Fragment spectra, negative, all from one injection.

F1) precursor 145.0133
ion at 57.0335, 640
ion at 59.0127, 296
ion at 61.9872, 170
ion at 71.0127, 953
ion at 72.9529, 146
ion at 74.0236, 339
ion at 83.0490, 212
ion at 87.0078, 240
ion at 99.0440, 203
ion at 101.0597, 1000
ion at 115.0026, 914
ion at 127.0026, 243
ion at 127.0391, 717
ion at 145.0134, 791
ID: Tentative composition C5H5O5-. The spectrum may be mixed. tR 7.1 min. Energy setting: 30.
Peaks: 57.0335: C3H5O- (loss of C2O4); 59.0127: C2H3O2- (loss of C3H2O3); 71.0127: C3H3O2- (loss of C2H2O3); 87.0078: C3H3O3- (loss of C2H2O2); 115.0026: C4H3O4- (loss of CH2O); 127.0026: C5H3O4- (loss of H2O); 145.0134: precursor

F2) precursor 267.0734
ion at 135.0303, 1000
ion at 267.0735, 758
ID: [M-H]- of C10H12N4O5; best candidate, uncertain: Inosine, O=c1nc[nH]c2c1ncn2C1OC(CO)C(O)C1O. A better scan would help confirm this. tR 7.2 min. Energy setting: 30.
Possible structures for C10H12N4O5 [M-H]- (probability): Inosine, O=c1nc[nH]c2c1ncn2C1OC(CO)C(O)C1O (69%); Allopurinol riboside, OCC1OC(n2ncc3c(O)ncnc32)C(O)C1O (13%); 2-(hydroxymethyl)-5-(2-hydroxypurin-9-yl)oxolane-3,4-diol, O=c1nc2c(c[nH]1)ncn2C1OC(CO)C(O)C1O (3%); other (15%)
Peaks: 135.0303: C5H3N4O-; 267.0735: precursor

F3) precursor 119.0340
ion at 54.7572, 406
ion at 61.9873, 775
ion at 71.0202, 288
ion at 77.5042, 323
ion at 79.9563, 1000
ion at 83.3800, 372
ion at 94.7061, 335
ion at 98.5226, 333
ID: Reads as inorganic or metal-containing ion. A better scan would help confirm this. tR 7.2 min. Energy setting: 30.

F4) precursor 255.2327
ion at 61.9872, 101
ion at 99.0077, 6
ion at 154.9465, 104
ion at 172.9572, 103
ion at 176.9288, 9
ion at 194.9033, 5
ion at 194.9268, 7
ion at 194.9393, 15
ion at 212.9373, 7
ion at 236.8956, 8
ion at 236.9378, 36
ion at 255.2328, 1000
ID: Ion formula C16H31O2-; adduct and structure open. A better scan would help confirm this. tR 7.2 min. Energy setting: 30.

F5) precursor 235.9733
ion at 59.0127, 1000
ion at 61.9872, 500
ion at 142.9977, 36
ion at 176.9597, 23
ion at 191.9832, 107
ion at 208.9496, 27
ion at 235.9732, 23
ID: Reads as salt cluster ion (C4H8NO6PK-). tR 7.3 min. Energy setting: 30.

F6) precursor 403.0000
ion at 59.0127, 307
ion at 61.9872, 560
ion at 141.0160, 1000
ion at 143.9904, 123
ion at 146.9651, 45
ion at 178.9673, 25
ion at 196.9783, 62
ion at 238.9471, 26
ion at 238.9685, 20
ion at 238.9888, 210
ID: Reads as salt cluster ion (C8H15O12PNa3-). tR 7.3 min. Energy setting: 30.

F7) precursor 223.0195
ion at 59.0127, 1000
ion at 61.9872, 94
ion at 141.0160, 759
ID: Reads as salt cluster ion (C6H9O6Na2-). tR 7.3 min. Energy setting: 30.

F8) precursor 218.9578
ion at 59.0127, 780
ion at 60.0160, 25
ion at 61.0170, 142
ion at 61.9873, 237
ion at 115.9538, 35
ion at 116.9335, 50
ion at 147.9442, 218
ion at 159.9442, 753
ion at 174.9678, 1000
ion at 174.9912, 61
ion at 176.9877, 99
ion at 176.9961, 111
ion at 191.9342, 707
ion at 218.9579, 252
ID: Reads as inorganic or metal-containing ion. tR 7.3 min. Energy setting: 30.

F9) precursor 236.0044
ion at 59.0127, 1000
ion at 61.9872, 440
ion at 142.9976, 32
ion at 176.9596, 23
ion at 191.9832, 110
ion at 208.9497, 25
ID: Formula candidates: C6H6NO9- (71% of fragment height); C7H10NO4S2- (75% of fragment height). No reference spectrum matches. The spectrum may be mixed. tR 7.3 min. Energy setting: 30.

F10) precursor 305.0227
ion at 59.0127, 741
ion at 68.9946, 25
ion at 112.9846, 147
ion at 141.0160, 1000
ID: Reads as salt cluster ion (C8H12O8Na3-). tR 7.3 min. Energy setting: 30.

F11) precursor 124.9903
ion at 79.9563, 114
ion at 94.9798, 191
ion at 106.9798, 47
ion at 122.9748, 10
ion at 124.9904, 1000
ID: Reads as inorganic or metal-containing ion. tR 7.4 min. Energy setting: 30.

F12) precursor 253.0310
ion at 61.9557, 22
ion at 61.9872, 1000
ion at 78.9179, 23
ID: Reads as inorganic or metal-containing ion. A better scan would help confirm this. tR 7.5 min. Energy setting: 30.

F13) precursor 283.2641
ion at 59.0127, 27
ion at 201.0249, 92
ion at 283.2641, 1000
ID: Ion formula C18H35O2-; adduct and structure open. tR 7.6 min. Energy setting: 30.

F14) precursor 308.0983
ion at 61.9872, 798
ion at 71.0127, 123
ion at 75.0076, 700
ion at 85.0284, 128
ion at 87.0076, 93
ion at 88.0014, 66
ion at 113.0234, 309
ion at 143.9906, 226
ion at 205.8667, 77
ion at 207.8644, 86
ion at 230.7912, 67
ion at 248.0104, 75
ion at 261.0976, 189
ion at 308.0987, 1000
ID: Tentative composition C11H18NO9-. tR 7.6 min. Energy setting: 30.
Peaks: 71.0127: C3H3O2-; 75.0076: C2H3O3-; 85.0284: C4H5O2-; 87.0076: C3H3O3-; 113.0234: C5H5O3-; 308.0987: precursor

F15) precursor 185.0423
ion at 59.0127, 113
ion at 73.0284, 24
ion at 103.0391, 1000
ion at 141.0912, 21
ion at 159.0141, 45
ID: Formula: undetermined. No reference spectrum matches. tR 7.6 min. Energy setting: 30.

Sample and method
Sample origin: Mus musculus
Instrument: Thermo Q Exactive HF-X Orbitrap
Preparation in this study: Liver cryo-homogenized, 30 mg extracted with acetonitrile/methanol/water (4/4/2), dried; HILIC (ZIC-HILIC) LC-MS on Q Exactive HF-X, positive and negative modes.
Material: Liver
Method: HILIC negative mode
Extract: acetonitrile/methanol/water 4/4/2
Treatment: fed (control)
Genotype: wild type
Data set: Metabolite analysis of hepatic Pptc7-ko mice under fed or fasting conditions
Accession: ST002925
